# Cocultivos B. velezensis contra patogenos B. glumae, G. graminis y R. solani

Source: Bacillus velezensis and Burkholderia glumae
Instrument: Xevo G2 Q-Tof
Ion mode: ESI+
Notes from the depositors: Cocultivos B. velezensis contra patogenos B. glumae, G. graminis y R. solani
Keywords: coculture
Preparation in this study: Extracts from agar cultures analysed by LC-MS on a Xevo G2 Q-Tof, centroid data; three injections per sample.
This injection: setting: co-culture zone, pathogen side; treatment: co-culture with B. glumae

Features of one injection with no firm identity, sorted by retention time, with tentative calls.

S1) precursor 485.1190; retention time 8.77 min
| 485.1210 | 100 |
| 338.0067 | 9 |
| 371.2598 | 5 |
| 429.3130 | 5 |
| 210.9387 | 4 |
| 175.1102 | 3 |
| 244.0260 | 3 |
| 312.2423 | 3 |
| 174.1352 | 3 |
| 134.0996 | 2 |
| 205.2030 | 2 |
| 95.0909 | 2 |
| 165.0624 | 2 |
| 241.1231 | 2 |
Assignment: No formula scored well. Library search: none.

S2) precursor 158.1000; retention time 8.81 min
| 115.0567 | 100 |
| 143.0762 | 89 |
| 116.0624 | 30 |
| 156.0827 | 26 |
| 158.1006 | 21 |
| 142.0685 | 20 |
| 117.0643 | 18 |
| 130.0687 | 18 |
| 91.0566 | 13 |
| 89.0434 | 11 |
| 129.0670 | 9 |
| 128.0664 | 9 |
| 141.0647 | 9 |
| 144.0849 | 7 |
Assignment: Precursor loses C2H4 to 130.0687. No formula scored well. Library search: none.

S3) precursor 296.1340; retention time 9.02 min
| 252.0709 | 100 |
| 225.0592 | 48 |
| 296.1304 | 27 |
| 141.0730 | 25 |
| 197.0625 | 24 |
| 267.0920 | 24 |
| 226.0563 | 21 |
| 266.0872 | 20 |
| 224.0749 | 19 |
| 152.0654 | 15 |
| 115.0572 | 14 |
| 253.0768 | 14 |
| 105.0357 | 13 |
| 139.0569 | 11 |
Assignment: Candidate ion formulas, none certain: C15H22NO3S+ 0.31. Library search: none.

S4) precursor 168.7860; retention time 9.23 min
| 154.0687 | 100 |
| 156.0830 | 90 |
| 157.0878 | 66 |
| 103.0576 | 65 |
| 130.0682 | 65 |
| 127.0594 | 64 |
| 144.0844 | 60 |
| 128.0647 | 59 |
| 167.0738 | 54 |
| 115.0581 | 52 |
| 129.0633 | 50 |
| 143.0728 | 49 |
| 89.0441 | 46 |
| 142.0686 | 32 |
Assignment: No formula scored well. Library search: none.

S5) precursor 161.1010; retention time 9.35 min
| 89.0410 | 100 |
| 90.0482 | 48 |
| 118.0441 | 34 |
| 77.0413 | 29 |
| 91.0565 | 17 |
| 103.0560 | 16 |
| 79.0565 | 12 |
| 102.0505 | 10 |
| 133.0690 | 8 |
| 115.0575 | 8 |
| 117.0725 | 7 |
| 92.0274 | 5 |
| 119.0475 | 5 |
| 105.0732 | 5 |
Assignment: Best ion formula, uncertain: C8H17OS+.

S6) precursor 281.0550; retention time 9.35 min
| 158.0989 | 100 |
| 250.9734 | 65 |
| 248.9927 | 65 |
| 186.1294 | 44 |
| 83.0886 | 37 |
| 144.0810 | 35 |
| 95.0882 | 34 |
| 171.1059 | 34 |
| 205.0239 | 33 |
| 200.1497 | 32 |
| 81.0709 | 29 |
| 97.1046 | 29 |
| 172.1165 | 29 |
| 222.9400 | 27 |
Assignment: No formula scored well. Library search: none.

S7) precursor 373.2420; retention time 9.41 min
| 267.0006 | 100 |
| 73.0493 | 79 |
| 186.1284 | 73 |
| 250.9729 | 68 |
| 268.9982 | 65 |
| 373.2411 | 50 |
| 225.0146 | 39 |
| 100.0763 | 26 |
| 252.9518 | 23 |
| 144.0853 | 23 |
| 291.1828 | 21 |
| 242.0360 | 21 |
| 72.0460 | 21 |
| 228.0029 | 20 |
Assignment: Low-mass fragments fit 100.0763 C5H10NO+. No formula scored well. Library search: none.

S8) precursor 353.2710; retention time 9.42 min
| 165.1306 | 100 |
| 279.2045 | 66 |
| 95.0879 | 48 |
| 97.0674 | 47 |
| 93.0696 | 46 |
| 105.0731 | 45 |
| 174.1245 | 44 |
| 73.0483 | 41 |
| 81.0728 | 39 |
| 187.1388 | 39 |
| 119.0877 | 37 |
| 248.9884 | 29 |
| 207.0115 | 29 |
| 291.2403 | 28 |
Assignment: Ion formula C21H37O4+; adduct and structure open. This scan alone may not settle the call. Some main peaks are unassigned, so the spectrum may be mixed.

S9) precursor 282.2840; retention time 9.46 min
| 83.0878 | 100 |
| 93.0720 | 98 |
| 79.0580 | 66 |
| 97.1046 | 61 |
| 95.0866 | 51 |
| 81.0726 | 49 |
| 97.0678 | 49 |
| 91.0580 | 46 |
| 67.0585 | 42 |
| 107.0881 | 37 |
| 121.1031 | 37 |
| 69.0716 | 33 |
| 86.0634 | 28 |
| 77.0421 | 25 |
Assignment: No formula scored well. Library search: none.

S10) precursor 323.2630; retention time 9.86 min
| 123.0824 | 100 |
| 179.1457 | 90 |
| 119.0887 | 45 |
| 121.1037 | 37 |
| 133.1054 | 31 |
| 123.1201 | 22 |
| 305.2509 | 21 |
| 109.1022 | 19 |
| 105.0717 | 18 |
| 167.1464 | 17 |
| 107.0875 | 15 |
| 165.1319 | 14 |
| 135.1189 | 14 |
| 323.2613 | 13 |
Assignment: Best ion formula, uncertain: C20H35O3+. Some main peaks are unassigned, so the spectrum may be mixed.

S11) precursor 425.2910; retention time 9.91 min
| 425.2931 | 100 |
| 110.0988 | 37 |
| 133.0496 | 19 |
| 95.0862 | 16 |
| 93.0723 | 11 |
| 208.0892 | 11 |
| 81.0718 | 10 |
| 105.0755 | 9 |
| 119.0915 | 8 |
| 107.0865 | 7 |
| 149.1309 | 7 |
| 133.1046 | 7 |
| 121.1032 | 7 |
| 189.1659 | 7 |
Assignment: Low-mass fragments fit 107.0865 C8H11+, 95.0862 C7H11+. No formula scored well. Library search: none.

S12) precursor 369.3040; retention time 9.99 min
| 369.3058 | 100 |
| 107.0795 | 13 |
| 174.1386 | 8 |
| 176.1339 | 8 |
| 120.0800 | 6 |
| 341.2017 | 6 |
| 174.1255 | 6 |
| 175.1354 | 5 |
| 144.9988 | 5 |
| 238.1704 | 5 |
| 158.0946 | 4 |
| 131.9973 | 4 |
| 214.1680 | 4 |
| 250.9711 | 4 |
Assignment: No formula scored well. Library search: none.

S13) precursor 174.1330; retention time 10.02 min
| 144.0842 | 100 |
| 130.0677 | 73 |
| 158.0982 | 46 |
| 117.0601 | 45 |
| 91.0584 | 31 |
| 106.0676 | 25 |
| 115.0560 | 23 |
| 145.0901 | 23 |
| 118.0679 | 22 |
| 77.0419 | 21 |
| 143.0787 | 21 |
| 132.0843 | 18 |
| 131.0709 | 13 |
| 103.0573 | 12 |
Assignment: No formula scored well. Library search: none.

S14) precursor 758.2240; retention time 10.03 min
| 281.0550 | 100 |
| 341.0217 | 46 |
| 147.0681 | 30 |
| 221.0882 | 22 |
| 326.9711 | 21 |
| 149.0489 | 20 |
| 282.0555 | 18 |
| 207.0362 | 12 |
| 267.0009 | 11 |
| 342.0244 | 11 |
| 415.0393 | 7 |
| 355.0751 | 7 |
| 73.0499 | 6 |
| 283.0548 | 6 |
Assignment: Reads as siloxane background ion.

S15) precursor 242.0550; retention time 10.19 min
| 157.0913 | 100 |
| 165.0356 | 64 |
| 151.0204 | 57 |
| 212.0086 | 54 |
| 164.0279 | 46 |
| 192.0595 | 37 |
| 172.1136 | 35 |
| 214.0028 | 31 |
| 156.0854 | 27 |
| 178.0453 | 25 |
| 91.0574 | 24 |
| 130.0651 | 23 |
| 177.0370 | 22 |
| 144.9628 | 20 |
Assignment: No formula scored well. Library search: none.

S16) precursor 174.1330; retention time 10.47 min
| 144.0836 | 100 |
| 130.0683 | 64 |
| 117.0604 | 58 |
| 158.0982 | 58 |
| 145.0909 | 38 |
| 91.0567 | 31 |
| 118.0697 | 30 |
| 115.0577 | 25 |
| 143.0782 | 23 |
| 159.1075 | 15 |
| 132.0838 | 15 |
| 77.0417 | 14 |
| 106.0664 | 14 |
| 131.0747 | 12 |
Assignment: Precursor loses C4H8 to 118.0697. No formula scored well. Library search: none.

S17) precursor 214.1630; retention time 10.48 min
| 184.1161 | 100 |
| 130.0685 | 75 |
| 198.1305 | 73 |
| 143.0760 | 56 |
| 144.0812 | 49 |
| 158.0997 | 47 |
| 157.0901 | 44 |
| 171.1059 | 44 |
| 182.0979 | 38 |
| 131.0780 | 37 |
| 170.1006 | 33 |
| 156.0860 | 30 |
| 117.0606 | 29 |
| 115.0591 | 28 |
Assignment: Precursor loses C4H8 to 158.0997. No formula scored well. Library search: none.

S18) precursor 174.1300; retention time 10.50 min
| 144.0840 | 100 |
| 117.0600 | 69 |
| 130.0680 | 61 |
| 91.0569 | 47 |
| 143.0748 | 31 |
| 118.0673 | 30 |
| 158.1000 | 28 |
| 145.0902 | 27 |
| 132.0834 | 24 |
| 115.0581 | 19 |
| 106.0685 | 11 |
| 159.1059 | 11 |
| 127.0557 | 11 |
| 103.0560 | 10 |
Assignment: Precursor loses C3H6 to 132.0834, C4H8 to 118.0673. No formula scored well. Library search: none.

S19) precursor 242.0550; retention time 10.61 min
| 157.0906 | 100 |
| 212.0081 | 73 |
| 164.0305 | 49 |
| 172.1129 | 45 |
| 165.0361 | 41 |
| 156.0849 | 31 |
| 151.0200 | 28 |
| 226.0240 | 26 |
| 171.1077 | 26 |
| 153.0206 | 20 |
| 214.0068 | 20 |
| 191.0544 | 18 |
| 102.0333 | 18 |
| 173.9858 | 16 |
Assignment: No formula scored well. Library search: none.

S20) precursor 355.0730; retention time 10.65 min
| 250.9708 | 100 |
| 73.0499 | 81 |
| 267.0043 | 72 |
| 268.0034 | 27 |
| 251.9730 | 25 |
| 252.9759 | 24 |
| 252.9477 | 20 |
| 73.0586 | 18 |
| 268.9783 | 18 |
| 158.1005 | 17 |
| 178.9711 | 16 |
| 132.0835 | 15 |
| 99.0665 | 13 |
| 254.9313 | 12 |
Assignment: Low-mass fragments fit 99.0665 C3H7N4+. No formula scored well. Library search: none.

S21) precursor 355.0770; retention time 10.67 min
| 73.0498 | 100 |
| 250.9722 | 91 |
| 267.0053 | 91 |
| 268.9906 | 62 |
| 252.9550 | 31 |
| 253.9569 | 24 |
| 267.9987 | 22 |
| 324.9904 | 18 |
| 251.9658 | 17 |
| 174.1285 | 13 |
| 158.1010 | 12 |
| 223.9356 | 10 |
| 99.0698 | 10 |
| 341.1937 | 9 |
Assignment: Reads as inorganic or metal-containing ion.

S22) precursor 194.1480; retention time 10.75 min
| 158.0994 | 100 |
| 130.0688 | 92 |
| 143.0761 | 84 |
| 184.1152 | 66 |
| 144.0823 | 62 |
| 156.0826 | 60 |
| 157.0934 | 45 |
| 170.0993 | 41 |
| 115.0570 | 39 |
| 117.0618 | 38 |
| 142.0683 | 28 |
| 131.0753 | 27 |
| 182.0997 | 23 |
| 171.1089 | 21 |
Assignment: No formula scored well. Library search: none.

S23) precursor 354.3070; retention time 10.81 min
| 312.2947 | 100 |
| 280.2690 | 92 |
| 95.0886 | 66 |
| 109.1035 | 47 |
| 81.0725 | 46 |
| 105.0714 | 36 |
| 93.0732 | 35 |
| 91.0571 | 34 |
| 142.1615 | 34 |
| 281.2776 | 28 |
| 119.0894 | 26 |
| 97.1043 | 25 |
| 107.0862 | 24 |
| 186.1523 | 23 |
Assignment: Precursor loses C2H2O to 312.2947. Low-mass fragments fit 107.0862 C8H11+, 105.0714 C8H9+. No formula scored well. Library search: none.

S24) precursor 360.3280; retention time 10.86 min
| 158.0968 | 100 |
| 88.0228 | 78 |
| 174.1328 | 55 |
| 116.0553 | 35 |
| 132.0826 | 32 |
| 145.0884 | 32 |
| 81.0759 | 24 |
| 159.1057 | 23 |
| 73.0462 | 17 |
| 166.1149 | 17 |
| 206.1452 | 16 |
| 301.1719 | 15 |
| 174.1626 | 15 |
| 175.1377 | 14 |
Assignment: Best ion formula, uncertain: C22H43NNaO+. This ion alone may not settle the call. Some main peaks are unassigned, so the spectrum may be mixed.

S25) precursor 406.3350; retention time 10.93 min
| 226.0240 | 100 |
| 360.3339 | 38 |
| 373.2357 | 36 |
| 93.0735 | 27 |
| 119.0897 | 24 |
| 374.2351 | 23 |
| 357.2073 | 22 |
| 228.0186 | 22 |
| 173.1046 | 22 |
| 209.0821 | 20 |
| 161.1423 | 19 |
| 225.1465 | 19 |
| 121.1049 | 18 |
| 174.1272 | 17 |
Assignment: Best ion formula, uncertain: C25H44NO3+. Some main peaks are unassigned, so the spectrum may be mixed.

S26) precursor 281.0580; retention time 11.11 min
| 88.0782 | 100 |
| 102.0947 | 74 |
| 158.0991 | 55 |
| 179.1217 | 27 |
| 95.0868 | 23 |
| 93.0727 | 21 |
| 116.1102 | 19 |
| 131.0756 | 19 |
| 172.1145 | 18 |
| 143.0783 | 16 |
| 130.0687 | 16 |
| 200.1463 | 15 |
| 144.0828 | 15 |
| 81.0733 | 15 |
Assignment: Low-mass fragments fit 95.0868 C7H11+. No formula scored well. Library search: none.

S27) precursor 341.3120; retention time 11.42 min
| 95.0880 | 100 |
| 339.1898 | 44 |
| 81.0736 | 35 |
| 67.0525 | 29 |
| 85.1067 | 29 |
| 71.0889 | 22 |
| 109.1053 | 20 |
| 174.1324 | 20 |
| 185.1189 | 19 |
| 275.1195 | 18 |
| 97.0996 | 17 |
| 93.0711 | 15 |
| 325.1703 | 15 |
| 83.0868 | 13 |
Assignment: Low-mass fragments fit 93.0711 C7H9+, 83.0868 C6H11+. No formula scored well. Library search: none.

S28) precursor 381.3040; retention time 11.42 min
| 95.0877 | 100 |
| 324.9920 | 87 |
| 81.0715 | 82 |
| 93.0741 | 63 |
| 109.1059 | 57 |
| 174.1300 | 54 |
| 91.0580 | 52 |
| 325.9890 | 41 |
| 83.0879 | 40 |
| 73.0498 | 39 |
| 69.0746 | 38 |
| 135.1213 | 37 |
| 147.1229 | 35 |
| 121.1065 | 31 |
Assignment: Best ion formula, uncertain: C23H41O4+. Some main peaks are unassigned, so the spectrum may be mixed.

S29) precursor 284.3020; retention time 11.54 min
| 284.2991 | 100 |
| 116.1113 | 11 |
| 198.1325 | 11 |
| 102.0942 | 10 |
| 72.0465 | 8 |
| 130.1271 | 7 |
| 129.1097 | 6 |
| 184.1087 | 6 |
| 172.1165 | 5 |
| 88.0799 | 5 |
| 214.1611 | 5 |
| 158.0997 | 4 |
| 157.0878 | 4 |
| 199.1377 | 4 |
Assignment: No formula scored well. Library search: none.
